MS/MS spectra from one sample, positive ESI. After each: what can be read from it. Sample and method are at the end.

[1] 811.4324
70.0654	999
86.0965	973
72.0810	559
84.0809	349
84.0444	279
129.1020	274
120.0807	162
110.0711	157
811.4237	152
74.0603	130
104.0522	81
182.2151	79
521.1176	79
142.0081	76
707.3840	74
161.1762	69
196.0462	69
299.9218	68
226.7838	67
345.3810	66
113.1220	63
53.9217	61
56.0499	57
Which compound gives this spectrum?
Likely formula C38H60N8O10 ([M+Na]+, ion C38H60N8NaO10+). This ion alone may not settle the call. Retention 3.4 min.

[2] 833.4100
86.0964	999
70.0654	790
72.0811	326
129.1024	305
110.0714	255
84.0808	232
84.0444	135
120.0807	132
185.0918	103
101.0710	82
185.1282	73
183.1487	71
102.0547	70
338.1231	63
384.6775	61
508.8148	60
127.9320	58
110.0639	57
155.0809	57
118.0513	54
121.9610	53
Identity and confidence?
By mass alone: 120.0807 C8H10N+, 110.0714 C5H8N3+, 101.0710 C4H9N2O+, 86.0964 C5H12N+, 84.0808 C5H10N+, 84.0444 C4H6NO+, 72.0811 C4H10N+, 70.0654 C4H8N+. Commonly read as 110.0714 (histidine immonium), 86.0964 (leucine or isoleucine immonium), 84.0808 (lysine or pipecolate immonium), though other structures fit. Formula: undetermined. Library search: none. Retention 3.4 min.

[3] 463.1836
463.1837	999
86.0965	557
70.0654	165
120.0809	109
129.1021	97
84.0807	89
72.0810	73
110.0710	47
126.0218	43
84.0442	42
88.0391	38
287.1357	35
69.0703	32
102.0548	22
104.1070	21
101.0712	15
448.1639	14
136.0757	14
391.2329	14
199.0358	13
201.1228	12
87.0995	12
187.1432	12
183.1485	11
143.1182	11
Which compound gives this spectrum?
Main product ions: 120.0809 C8H10N+, 86.0965 C5H12N+, 84.0807 C5H10N+, 70.0654 C4H8N+. Tentatively Diferuloyl putrescine, COc1cc(C=CC(=O)NCCCCNC(=O)C=Cc2ccc(O)c(OC)c2)ccc1O (C24H28N2O6, [M+Na]+). Class: Cinnamic acids and derivatives. Retention 3.4 min.
Chance of each structure for C24H28N2O6 [M+Na]+: 66% Diferuloyl putrescine, COc1cc(C=CC(=O)NCCCCNC(=O)C=Cc2ccc(O)c(OC)c2)ccc1O; 5% COc1ccc(C=CC(=O)NCCCCNC(=O)C=Cc2ccc(OC)c(O)c2)cc1O; 29% something else

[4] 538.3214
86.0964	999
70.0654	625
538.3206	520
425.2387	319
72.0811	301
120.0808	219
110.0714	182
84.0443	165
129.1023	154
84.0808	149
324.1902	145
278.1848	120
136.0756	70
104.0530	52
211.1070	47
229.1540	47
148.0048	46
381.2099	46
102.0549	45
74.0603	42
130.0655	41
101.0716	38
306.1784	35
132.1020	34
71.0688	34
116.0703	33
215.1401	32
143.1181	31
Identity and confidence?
Likely formula C24H45N5O7 ([M+Na]+, ion C24H45N5NaO7+). This ion alone may not settle the call. Retention 3.5 min.

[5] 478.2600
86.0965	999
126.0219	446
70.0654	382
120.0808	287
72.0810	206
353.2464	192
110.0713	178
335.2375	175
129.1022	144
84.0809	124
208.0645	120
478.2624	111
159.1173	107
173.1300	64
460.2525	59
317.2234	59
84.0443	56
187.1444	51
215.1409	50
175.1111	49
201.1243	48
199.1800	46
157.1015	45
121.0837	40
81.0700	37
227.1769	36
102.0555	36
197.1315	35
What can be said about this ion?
Assigned ions: 353.2464 C24H33O2+, 126.0219 C2H8NO3S+, 120.0808 C8H10N+, 86.0965 C5H12N+, 72.0810 C4H10N+, 70.0654 C4H8N+. Tentative composition C26H40NO5S+. Class: Steroids and steroid derivatives. Retention 3.5 min.

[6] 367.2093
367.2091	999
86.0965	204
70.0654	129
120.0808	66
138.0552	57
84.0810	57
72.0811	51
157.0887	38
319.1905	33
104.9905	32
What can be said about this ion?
By mass alone: 138.0552 C7H8NO2+, 120.0808 C8H10N+, 86.0965 C5H12N+, 84.0810 C5H10N+, 72.0811 C4H10N+, 70.0654 C4H8N+. Commonly read as 120.0808 (phenylalanine immonium), 86.0965 (leucine or isoleucine immonium), 84.0810 (lysine or pipecolate immonium), though other structures fit. Formula: undetermined. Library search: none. Retention 3.5 min.

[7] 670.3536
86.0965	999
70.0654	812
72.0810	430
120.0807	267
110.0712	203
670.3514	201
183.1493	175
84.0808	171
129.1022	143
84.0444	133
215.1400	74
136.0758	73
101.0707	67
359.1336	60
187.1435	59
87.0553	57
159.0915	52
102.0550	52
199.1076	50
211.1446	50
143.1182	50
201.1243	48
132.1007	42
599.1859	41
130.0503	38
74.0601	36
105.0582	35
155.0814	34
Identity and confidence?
By mass alone: 136.0758 C8H10NO+, 120.0807 C8H10N+, 110.0712 C5H8N3+, 86.0965 C5H12N+, 84.0808 C5H10N+, 84.0444 C4H6NO+, 72.0810 C4H10N+, 70.0654 C4H8N+. Commonly read as 120.0807 (phenylalanine immonium), 110.0712 (histidine immonium), 86.0965 (leucine or isoleucine immonium), though other structures fit. Candidate ion formulas, none certain: C32H52N3O12+ (96% of fragment height). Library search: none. Retention 3.5 min.

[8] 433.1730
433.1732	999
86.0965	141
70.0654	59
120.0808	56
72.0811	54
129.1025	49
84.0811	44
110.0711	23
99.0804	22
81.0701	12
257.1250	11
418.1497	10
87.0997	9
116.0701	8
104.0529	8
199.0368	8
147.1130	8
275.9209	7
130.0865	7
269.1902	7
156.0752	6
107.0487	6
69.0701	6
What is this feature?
Tentative composition C23H26N2NaO5+. Retention 3.5 min.

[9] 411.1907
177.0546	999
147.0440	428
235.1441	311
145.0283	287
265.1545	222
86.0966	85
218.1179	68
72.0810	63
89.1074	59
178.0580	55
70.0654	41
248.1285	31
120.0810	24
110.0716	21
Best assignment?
Fragments: 235.1441 C13H19N2O2+, 177.0546 C10H9O3+, 147.0440 C9H7O2+, 145.0283 C9H5O2+. [M+H]+ of C23H26N2O5, probably COc1cc(C=CC(=O)NCCCCNC(=O)C=Cc2ccc(O)cc2)ccc1O. Retention 3.5 min.
Chance of each structure for C23H26N2O5 [M+H]+: 71% COc1cc(C=CC(=O)NCCCCNC(=O)C=Cc2ccc(O)cc2)ccc1O; 4% Coumaroyl feruloylputrescine, COc1cc(C=CC(=O)N(CCCCN)C(=O)C=Cc2ccc(O)cc2)ccc1O; 25% something else

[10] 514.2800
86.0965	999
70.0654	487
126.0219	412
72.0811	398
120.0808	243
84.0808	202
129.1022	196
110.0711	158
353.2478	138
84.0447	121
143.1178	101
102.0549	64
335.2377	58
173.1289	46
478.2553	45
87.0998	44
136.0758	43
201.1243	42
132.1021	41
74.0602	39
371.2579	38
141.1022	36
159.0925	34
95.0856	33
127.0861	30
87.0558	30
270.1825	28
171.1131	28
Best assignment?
By mass alone: 143.1178 C7H15N2O+, 120.0808 C8H10N+, 110.0711 C5H8N3+, 86.0965 C5H12N+, 84.0808 C5H10N+, 84.0447 C4H6NO+, 72.0811 C4H10N+, 70.0654 C4H8N+. Commonly read as 120.0808 (phenylalanine immonium), 110.0711 (histidine immonium), 86.0965 (leucine or isoleucine immonium), though other structures fit. Formula: undetermined. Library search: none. Retention 3.5 min.

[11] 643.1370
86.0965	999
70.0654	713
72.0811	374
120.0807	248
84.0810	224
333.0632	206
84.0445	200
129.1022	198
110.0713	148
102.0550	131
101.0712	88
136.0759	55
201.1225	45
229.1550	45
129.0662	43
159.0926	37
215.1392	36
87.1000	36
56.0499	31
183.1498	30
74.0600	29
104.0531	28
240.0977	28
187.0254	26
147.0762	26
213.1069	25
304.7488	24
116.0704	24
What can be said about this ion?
Tentatively Sulfadimethoxine, COc1cc(NS(=O)(=O)c2ccc(N)cc2)nc(OC)n1 (C12H14N4O4S, [2M+Na]+). This ion alone may not settle the call. Retention 3.5 min.

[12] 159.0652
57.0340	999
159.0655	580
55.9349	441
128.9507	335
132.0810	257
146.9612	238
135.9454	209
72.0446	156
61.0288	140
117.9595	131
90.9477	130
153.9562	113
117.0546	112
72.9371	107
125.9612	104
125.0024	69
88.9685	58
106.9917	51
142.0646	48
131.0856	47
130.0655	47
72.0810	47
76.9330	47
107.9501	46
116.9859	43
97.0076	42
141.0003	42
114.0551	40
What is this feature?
Losses from the precursor: C2H2O to 117.0546. Assigned ions: 61.0288 C2H5O2+, 57.0340 C3H5O+. Tentative composition C7H11O4+. Retention 3.5 min.

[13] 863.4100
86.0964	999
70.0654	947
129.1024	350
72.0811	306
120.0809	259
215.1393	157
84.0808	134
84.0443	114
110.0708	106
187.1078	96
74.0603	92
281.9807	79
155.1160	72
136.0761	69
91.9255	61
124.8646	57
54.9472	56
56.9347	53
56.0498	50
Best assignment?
Tentative composition C34H59N10O16+. This ion alone may not settle the call. Retention 3.5 min.

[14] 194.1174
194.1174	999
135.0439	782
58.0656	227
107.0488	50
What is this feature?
Losses from the precursor: C3H9N to 135.0439. Fragment formulas: 135.0439 C8H7O2+, 107.0488 C7H7O+, 58.0656 C3H8N+. Tentatively (4-carboxyphenyl)methyl-trimethylazanium, C[N+](C)(C)Cc1ccc(C(=O)O)cc1 (C11H16NO2, [M]+). Retention 3.6 min.
Chance of each structure for C11H16NO2 [M]+: 58% (4-carboxyphenyl)methyl-trimethylazanium, C[N+](C)(C)Cc1ccc(C(=O)O)cc1; 6% (3-carboxyphenyl)methyl-trimethylazanium, C[N+](C)(C)Cc1cccc(C(=O)O)c1; 36% something else

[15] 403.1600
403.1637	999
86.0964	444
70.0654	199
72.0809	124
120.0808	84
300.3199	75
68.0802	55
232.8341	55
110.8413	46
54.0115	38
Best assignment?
By mass alone: 120.0808 C8H10N+, 86.0964 C5H12N+, 72.0809 C4H10N+, 70.0654 C4H8N+. Commonly read as 120.0808 (phenylalanine immonium), 86.0964 (leucine or isoleucine immonium), 70.0654 (proline immonium), though other structures fit. Candidate ion formulas, none certain: C22H28ClN2OS+ (60% of fragment height). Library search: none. Retention 3.6 min.

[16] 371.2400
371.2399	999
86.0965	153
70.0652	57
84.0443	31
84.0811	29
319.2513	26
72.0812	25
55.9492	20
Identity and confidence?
By mass alone: 86.0965 C5H12N+, 84.0811 C5H10N+, 84.0443 C4H6NO+, 72.0812 C4H10N+, 70.0652 C4H8N+. Commonly read as 86.0965 (leucine or isoleucine immonium), 84.0811 (lysine or pipecolate immonium), 84.0443 (glutamate or glutamine fragment), though other structures fit. Formula: undetermined. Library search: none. Retention 3.6 min.

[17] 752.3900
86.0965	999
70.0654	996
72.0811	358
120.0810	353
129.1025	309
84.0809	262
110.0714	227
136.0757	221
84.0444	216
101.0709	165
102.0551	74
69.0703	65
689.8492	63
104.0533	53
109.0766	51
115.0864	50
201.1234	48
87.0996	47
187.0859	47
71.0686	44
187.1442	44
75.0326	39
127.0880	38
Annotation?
By mass alone: 136.0757 C8H10NO+, 120.0810 C8H10N+, 110.0714 C5H8N3+, 86.0965 C5H12N+, 84.0809 C5H10N+, 84.0444 C4H6NO+, 72.0811 C4H10N+, 70.0654 C4H8N+. Commonly read as 136.0757 (tyrosine immonium), 120.0810 (phenylalanine immonium), 110.0714 (histidine immonium), though other structures fit. Candidate ion formulas, none certain: C44H54N3O8+ (89% of fragment height). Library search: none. Retention 3.6 min.

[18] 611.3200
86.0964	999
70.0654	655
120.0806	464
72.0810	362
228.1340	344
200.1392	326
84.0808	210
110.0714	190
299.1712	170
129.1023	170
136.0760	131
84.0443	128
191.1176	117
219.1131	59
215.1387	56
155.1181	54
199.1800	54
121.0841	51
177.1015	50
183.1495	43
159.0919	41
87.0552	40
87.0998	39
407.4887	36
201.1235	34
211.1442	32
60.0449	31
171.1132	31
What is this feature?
By mass alone: 136.0760 C8H10NO+, 120.0806 C8H10N+, 110.0714 C5H8N3+, 86.0964 C5H12N+, 84.0808 C5H10N+, 84.0443 C4H6NO+, 72.0810 C4H10N+, 70.0654 C4H8N+. Commonly read as 120.0806 (phenylalanine immonium), 110.0714 (histidine immonium), 86.0964 (leucine or isoleucine immonium), though other structures fit. Formula: undetermined. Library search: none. Retention 3.6 min.

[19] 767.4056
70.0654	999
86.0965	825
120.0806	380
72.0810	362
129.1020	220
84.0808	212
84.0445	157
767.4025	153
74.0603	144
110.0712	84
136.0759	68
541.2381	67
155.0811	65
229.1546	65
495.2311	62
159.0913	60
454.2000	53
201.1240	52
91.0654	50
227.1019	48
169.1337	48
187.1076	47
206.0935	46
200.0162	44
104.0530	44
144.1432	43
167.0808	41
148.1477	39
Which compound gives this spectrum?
Likely formula C36H56N8O9 ([M+Na]+, ion C36H56N8NaO9+). This ion alone may not settle the call. Retention 3.6 min.

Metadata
Species: Mus musculus
Instrument: Q Exactive
Sample metadata: extract: methanol-water (1:1); method: reverse phase C18, positive ESI, Q Exactive; material: ileum
Dataset: ABX 3D Mouse Plates 1-16
